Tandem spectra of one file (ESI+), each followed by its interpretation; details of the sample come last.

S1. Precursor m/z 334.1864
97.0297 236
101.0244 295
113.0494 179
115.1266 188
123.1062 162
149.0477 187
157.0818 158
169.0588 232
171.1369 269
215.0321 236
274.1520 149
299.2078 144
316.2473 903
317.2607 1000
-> Tentative composition C15H28NO7+. This scan alone may not settle the call. tR 6.8 min.

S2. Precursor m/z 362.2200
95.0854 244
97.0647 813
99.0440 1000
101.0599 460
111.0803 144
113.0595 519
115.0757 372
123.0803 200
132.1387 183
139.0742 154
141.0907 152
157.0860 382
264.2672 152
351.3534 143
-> By mass alone: 157.0860 C8H13O3+, 132.1387 C7H18NO+, 115.0757 C6H11O2+, 101.0599 C5H9O2+, 97.0647 C6H9O+, 95.0854 C7H11+. tR 6.8 min.

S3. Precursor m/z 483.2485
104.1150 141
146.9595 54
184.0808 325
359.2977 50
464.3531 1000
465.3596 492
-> Tentative composition C23H41NaO7P+. This ion alone may not settle the call. tR 6.9 min.

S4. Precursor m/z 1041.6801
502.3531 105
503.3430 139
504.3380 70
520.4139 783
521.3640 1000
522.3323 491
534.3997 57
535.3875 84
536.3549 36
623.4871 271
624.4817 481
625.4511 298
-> Tentative composition C52H101N2O14P2+. The selected precursor is its M+2 isotope peak. tR 6.9 min.

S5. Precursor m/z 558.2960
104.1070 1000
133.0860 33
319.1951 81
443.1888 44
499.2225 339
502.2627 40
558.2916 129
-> A weak lead: LPC 18:2, C26H50NO7P, [M+K]+. This ion alone may not settle the call. tR 7.0 min.
Fragment ions: 104.1070 C5H14NO+; 499.2225 C23H41KO7P+; 558.2916 C26H50KNO7P+ precursor

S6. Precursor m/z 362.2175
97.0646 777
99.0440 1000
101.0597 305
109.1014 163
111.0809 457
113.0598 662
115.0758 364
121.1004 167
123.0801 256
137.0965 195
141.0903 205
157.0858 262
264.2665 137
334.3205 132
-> C17H32NO7+; most likely C17H28O7 as [M+NH4]+. No structure assigned. tR 7.0 min.
Fragment ions: 97.0646 C6H9O+; 99.0440 C5H7O2+; 101.0597 C5H9O2+; 109.1014 C8H13+; 111.0809 C7H11O+; 113.0598 C6H9O2+; 115.0758 C6H11O2+; 121.1004 C9H13+; 123.0801 C8H11O+; 137.0965 C9H13O+; 141.0903 C8H13O2+; 157.0858 C8H13O3+

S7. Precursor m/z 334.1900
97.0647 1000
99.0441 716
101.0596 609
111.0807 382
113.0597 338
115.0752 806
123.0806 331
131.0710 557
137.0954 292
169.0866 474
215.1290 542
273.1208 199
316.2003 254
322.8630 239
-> By mass alone: 169.0866 C9H13O3+, 131.0710 C6H11O3+, 123.0806 C8H11O+, 113.0597 C6H9O2+, 111.0807 C7H11O+, 99.0441 C5H7O2+. tR 7.0 min.

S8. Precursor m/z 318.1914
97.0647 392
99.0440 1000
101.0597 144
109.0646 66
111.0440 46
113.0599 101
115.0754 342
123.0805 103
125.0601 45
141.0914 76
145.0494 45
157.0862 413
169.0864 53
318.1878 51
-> C15H28NO6+; most likely C15H24O6 as [M+NH4]+. No structure assigned. tR 7.1 min.
Fragment ions: 97.0647 C6H9O+; 99.0440 C5H7O2+; 101.0597 C5H9O2+; 109.0646 C7H9O+; 111.0440 C6H7O2+; 113.0599 C6H9O2+; 115.0754 C6H11O2+; 123.0805 C8H11O+; 125.0601 C7H9O2+; 141.0914 C8H13O2+; 145.0494 C6H9O4+; 157.0862 C8H13O3+; 169.0864 C9H13O3+; 318.1878 C15H28NO6+ precursor
Chance of each structure for C15H24O6 [M+NH4]+: CC=COC1C(C2COC(C)(C)O2)OC2OC(C)(C)OC21 11%; none of these 89%

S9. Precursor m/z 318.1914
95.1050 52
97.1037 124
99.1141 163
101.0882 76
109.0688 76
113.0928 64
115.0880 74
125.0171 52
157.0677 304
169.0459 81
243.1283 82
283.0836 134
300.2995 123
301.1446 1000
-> The ion is C15H28NO6+. This scan alone may not settle the call. Much of the strong signal is not assigned to this ion. tR 7.1 min.

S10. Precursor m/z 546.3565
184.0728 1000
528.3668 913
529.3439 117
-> Tentative composition C28H53NO7P+. Much of the strong signal is not assigned to this ion. tR 7.1 min.

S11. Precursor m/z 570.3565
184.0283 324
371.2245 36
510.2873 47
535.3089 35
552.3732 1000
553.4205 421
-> The ion is C30H53NO7P+. This scan alone may not settle the call. Much of the strong signal is not assigned to this ion. tR 7.1 min.

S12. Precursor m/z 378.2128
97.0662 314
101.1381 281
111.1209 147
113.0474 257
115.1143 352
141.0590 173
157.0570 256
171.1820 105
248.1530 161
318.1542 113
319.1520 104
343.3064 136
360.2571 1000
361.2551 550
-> Unassigned. tR 7.1 min.

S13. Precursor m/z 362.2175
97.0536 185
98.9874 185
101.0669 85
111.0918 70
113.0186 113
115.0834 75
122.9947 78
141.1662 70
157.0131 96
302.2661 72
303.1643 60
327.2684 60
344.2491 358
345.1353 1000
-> The ion is C17H32NO7+. This scan alone may not settle the call. tR 7.2 min.

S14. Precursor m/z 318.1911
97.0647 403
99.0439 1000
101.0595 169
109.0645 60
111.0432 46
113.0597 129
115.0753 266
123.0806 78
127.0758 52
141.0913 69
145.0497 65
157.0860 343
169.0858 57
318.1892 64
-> C15H28NO6+; most likely C15H24O6 as [M+NH4]+. No structure assigned. tR 7.2 min.
Fragment ions: 97.0647 C6H9O+; 99.0439 C5H7O2+; 101.0595 C5H9O2+; 109.0645 C7H9O+; 111.0432 C6H7O2+; 113.0597 C6H9O2+; 115.0753 C6H11O2+; 123.0806 C8H11O+; 127.0758 C7H11O2+; 141.0913 C8H13O2+; 145.0497 C6H9O4+; 157.0860 C8H13O3+; 169.0858 C9H13O3+; 318.1892 C15H28NO6+ precursor
Chance of each structure for C15H24O6 [M+NH4]+: CC=COC1C(C2COC(C)(C)O2)OC2OC(C)(C)OC21 11%; none of these 89%

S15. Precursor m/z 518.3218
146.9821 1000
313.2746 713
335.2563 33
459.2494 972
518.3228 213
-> A weak lead: LPC 16:0, C24H50NO7P, [M+Na]+. tR 7.3 min.
Fragment ions: 146.9821 C2H5NaO4P+; 313.2746 C19H37O3+; 459.2494 C21H41NaO7P+; 518.3228 C24H50NNaO7P+ precursor

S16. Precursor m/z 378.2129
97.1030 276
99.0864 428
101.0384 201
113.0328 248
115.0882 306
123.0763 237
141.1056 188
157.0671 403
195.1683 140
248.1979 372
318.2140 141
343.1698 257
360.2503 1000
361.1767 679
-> By mass alone: 101.0384 C8H5+. tR 7.3 min.

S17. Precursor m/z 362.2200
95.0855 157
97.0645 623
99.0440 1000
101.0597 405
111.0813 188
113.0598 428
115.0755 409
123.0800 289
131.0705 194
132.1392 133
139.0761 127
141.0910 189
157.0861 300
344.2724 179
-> By mass alone: 157.0861 C8H13O3+, 141.0910 C8H13O2+, 139.0761 C8H11O2+, 131.0705 C6H11O3+, 115.0755 C6H11O2+, 113.0598 C6H9O2+, 111.0813 C7H11O+, 101.0597 C5H9O2+, 95.0855 C7H11+. tR 7.3 min.

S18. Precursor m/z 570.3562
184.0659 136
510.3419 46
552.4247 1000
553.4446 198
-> The ion is C30H53NO7P+. This scan alone may not settle the call. Much of the strong signal is not assigned to this ion. tR 7.4 min.

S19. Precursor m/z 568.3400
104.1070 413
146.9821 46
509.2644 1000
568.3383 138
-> C28H52NNaO7P+; most likely C28H52NO7P as [M+Na]+. No structure assigned. tR 7.4 min.
Fragment ions: 104.1070 C5H14NO+; 146.9821 C2H5NaO4P+; 509.2644 C25H43NaO7P+; 568.3383 C28H52NNaO7P+ precursor

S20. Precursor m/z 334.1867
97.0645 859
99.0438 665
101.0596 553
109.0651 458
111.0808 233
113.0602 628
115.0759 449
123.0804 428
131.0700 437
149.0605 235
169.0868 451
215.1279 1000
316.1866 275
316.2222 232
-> C15H28NO7+; most likely C15H24O7 as [M+NH4]+. No structure assigned. This scan alone may not settle the call. tR 7.4 min.
Fragment ions: 97.0645 C6H9O+; 99.0438 C5H7O2+; 101.0596 C5H9O2+; 109.0651 C7H9O+; 111.0808 C7H11O+; 113.0602 C6H9O2+; 115.0759 C6H11O2+; 123.0804 C8H11O+; 131.0700 C6H11O3+; 149.0605 C9H9O2+; 169.0868 C9H13O3+; 215.1279 C11H19O4+

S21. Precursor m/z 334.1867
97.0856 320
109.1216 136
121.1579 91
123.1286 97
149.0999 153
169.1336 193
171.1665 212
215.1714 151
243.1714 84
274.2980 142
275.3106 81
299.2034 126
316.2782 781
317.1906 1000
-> Tentative composition C15H28NO7+. This scan alone may not settle the call. tR 7.4 min.

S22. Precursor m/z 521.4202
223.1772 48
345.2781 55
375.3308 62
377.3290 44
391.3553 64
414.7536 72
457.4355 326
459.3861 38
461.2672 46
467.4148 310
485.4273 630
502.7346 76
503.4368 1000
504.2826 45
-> Tentative composition C32H57O5+. This scan alone may not settle the call. Much of the strong signal is not assigned to this ion. tR 7.4 min.

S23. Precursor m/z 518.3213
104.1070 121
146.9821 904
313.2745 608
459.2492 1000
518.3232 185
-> A weak lead: LPC 16:0, C24H50NO7P, [M+Na]+. tR 7.4 min.
Fragment ions: 104.1070 C5H14NO+; 146.9821 C2H5NaO4P+; 313.2745 C19H37O3+; 459.2492 C21H41NaO7P+; 518.3232 C24H50NNaO7P+ precursor

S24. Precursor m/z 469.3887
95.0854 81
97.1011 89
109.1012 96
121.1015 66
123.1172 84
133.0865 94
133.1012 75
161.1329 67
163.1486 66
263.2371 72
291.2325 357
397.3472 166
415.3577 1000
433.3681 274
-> C28H53O5+; most likely C28H52O5 as [M+H]+. No structure assigned. tR 7.4 min.
Fragment ions: 95.0854 C7H11+; 97.1011 C7H13+; 109.1012 C8H13+; 121.1015 C9H13+; 123.1172 C9H15+; 133.1012 C10H13+; 161.1329 C12H17+; 163.1486 C12H19+; 263.2371 C18H31O+; 397.3472 C28H45O+; 415.3577 C28H47O2+; 433.3681 C28H49O3+

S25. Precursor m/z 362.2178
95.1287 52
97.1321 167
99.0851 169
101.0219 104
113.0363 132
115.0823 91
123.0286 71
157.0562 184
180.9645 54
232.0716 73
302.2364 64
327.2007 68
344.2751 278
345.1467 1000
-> The ion is C17H32NO7+. This scan alone may not settle the call. tR 7.5 min.

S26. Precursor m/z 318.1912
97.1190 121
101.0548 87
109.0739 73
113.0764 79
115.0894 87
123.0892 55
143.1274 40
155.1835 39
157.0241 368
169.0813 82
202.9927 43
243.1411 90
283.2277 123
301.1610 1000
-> The ion is C15H28NO6+. This scan alone may not settle the call. tR 7.5 min.

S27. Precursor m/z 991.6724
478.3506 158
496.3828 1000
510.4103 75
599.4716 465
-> The ion is C48H101N2O14P2+. This scan alone may not settle the call. tR 7.6 min.
Fragment ions: 510.4103 C37H52N+

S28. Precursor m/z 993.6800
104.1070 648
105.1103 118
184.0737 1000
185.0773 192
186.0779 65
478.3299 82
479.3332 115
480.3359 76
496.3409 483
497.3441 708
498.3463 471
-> Tentative composition C48H101N2O14P2+. The selected precursor is its M+2 isotope peak. tR 7.6 min.

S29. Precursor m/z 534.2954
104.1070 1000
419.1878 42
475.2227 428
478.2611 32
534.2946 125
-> A weak lead: LPC 16:0, C24H50NO7P, [M+K]+. tR 7.7 min.
Fragment ions: 104.1070 C5H14NO+; 475.2227 C21H41KO7P+; 534.2946 C24H50KNO7P+ precursor

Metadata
Sample origin: Homo sapiens
Mass spectrometer: LTQ Velos ETD
Method: LC-MS/MS lipidomics, positive mode
Material: blood plasma
Clinical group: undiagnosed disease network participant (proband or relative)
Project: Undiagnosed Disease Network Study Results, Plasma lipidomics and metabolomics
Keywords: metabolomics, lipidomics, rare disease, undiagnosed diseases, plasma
